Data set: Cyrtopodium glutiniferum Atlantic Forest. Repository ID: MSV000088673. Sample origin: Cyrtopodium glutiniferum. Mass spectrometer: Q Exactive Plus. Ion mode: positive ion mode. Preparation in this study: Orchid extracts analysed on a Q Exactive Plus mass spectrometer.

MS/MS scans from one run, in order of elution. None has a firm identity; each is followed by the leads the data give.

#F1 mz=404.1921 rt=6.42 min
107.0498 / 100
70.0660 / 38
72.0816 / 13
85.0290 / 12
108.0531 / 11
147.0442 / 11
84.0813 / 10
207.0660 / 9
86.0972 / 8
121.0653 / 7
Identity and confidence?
Tentative composition C18H30NO9+.
Annotated peaks: 85.0290 = C4H5O2+ | 107.0498 = C7H7O+ | 121.0653 = C8H9O+ | 147.0442 = C9H7O2+ | 207.0660 = C11H11O4+ loss of C7H19NO5

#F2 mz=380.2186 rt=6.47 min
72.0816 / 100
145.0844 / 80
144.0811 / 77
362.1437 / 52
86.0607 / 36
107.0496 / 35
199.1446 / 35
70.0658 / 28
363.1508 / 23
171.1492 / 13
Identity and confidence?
[M+H]+ of C19H29N3O5; a weak lead is Val-Val-Tyr, CC(C)C(N)C(=O)NC(C(=O)NC(Cc1ccc(O)cc1)C(=O)O)C(C)C or something close to it. A better scan would help confirm this.
Annotated peaks: 70.0658 = C4H8N+ | 72.0816 = C4H10N+ | 86.0607 = C4H8NO+ | 107.0496 = C7H7O+ | 144.0811 = C10H10N+ | 171.1492 = C9H19N2O+ | 199.1446 = C10H19N2O2+ loss of C9H11NO3
Structure candidates for C19H29N3O5 [M+H]+, most likely first: Val-Val-Tyr, CC(C)C(N)C(=O)NC(C(=O)NC(Cc1ccc(O)cc1)C(=O)O)C(C)C, p=0.64 | none of these, p=0.36

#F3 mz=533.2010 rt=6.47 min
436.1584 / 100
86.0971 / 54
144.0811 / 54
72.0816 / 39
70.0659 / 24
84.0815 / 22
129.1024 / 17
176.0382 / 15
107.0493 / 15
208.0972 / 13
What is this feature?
Low-mass fragments fit 144.0811 C10H10N+, 129.1024 C6H13N2O+, 107.0493 C7H7O+, 86.0971 C5H12N+, 84.0815 C5H10N+, 72.0816 C4H10N+, 70.0659 C4H8N+. Commonly read as 86.0971 (leucine or isoleucine immonium), 84.0815 (lysine or pipecolate immonium), 70.0659 (proline immonium), though other structures fit.

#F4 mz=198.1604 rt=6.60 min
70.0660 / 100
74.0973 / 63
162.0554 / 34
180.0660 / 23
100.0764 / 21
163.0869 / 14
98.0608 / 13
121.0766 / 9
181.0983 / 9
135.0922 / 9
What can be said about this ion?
Tentative composition C10H20N3O+. This ion alone may not settle the call.
Annotated peaks: 70.0660 = C4H8N+ loss of C6H12N2O | 74.0973 = C4H12N+ loss of C6H8N2O | 98.0608 = C5H8NO+ loss of C5H12N2 | 100.0764 = C5H10NO+ loss of C5H10N2 | 121.0766 = C7H9N2+ loss of C3H11NO | 135.0922 = C8H11N2+ loss of C2H9NO

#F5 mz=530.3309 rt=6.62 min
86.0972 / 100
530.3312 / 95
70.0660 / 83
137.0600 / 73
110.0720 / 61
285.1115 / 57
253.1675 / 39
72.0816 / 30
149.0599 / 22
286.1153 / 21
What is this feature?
Low-mass fragments fit 110.0720 C5H8N3+, 86.0972 C5H12N+, 72.0816 C4H10N+. Commonly read as 110.0720 (histidine immonium), 86.0972 (leucine or isoleucine immonium), though other structures fit.

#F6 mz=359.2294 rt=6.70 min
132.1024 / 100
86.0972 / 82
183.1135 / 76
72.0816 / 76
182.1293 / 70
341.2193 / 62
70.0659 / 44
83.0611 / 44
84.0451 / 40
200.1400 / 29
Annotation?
[M+H]+ of C16H30N4O5; a weak lead is Gln-Val-Leu, CC(C)CC(NC(=O)C(NC(=O)C(N)CCC(N)=O)C(C)C)C(=O)O or something close to it.
Annotated peaks: 70.0659 = C4H8N+ | 72.0816 = C4H10N+ | 83.0611 = C4H7N2+ | 84.0451 = C4H6NO+ | 86.0972 = C5H12N+ | 132.1024 = C6H14NO2+ | 182.1293 = C9H16N3O+ loss of C7H15NO4 | 183.1135 = C9H15N2O2+ loss of C7H16N2O3 | 200.1400 = C9H18N3O2+ loss of C7H13NO3 | 341.2193 = C16H29N4O4+ loss of H2O
Structure candidates for C16H30N4O5 [M+H]+, most likely first: Gln-Val-Leu, CC(C)CC(NC(=O)C(NC(=O)C(N)CCC(N)=O)C(C)C)C(=O)O, p=0.20 | Gln-Val-Ile, CCC(C)C(NC(=O)C(NC(=O)C(N)CCC(N)=O)C(C)C)C(=O)O, p=0.12 | none of these, p=0.68

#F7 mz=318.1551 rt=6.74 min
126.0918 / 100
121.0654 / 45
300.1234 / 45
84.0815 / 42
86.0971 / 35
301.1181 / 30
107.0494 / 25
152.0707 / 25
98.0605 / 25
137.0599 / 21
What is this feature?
Tentative composition C14H24NO7+.
Annotated peaks: 107.0494 = C7H7O+ | 121.0654 = C8H9O+ loss of C6H15NO6 | 137.0599 = C8H9O2+ loss of C6H15NO5 | 152.0707 = C8H10NO2+ loss of C6H14O5

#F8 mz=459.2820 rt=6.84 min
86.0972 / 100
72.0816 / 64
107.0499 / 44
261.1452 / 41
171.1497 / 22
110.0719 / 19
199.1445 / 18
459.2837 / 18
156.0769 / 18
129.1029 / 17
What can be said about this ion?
[M+H]+ of C21H38N4O7; a weak lead is CCC(C)C(NC(=O)C(NC(=O)C(N)C(C)C)C(C)C)C(=O)NC(CCC(=O)O)C(=O)O or something close to it.
Annotated peaks: 72.0816 = C4H10N+ | 86.0972 = C5H12N+ | 107.0499 = C7H7O+ | 110.0719 = C5H8N3+ | 129.1029 = C6H13N2O+ | 156.0769 = C6H10N3O2+ | 171.1497 = C9H19N2O+ | 199.1445 = C10H19N2O2+ | 261.1452 = C11H21N2O5+ loss of C10H18N2O2 | 459.2837 = C21H39N4O7+ precursor
Structure candidates for C21H38N4O7 [M+H]+, most likely first: CCC(C)C(NC(=O)C(NC(=O)C(N)C(C)C)C(C)C)C(=O)NC(CCC(=O)O)C(=O)O, p=0.10 | none of these, p=0.90

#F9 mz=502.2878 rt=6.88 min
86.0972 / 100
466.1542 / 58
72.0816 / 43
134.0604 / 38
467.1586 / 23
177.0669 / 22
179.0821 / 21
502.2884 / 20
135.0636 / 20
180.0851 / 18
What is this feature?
C22H40N5O8+; most likely C22H39N5O8 as [M+H]+. No structure assigned. A better scan would help confirm this.
Annotated peaks: 72.0816 = C4H10N+ | 86.0972 = C5H12N+ | 134.0604 = C8H8NO+ | 177.0669 = C9H9N2O2+ | 179.0821 = C9H11N2O2+ | 502.2884 = C22H40N5O8+ precursor

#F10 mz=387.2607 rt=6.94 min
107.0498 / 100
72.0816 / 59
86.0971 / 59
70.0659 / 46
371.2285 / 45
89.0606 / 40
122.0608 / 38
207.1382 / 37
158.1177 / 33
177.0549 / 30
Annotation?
Low-mass fragments fit 122.0608 C7H8NO+, 107.0498 C7H7O+, 89.0606 C4H9O2+, 86.0971 C5H12N+, 72.0816 C4H10N+, 70.0659 C4H8N+. Commonly read as 89.0606 (polyethylene glycol unit), 86.0971 (leucine or isoleucine immonium), 70.0659 (proline immonium), though other structures fit. Candidate ion formulas, none certain: C18H35N4O5+, score 0.32.

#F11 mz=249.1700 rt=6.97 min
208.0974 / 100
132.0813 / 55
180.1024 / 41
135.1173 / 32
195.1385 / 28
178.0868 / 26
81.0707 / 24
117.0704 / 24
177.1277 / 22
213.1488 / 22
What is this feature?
Tentative composition C12H25O5+. The call may need more than this one scan.

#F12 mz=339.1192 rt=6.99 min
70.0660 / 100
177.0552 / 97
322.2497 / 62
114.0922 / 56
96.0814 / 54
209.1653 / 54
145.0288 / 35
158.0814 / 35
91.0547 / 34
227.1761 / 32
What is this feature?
C15H19N2O7+; most likely C15H18N2O7 as [M+H]+. No structure assigned.
Annotated peaks: 70.0660 = C4H8N+ | 91.0547 = C7H7+ | 96.0814 = C6H10N+ | 114.0922 = C6H12NO+ | 145.0288 = C9H5O2+ loss of C6H14N2O5 | 158.0814 = C7H12NO3+ loss of C8H7NO4 | 177.0552 = C10H9O3+ loss of C5H10N2O4

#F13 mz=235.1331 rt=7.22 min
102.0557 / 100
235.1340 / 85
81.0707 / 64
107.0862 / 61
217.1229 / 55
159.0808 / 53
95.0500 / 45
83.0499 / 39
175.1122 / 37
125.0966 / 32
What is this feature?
The ion is C14H19O3+.
Annotated peaks: 81.0707 = C6H9+ loss of C8H10O3 | 83.0499 = C5H7O+ loss of C9H12O2 | 95.0500 = C6H7O+ loss of C8H12O2 | 107.0862 = C8H11+ loss of C6H8O3 | 125.0966 = C8H13O+ loss of C6H6O2 | 159.0808 = C11H11O+ loss of C3H8O2 | 175.1122 = C12H15O+ loss of C2H4O2 | 217.1229 = C14H17O2+ loss of H2O | 235.1340 = C14H19O3+ precursor

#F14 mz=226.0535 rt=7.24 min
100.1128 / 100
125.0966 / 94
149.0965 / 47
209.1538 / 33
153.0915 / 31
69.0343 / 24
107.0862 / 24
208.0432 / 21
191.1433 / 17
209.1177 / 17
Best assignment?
Precursor loses H2O to 208.0432. Low-mass fragments fit 107.0862 C8H11+.

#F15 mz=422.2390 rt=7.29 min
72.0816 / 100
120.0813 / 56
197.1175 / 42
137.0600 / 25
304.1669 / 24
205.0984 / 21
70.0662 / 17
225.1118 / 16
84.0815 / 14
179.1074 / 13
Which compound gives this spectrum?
Low-mass fragments fit 120.0813 C8H10N+, 84.0815 C5H10N+, 72.0816 C4H10N+. Commonly read as 120.0813 (phenylalanine immonium), though other structures fit.
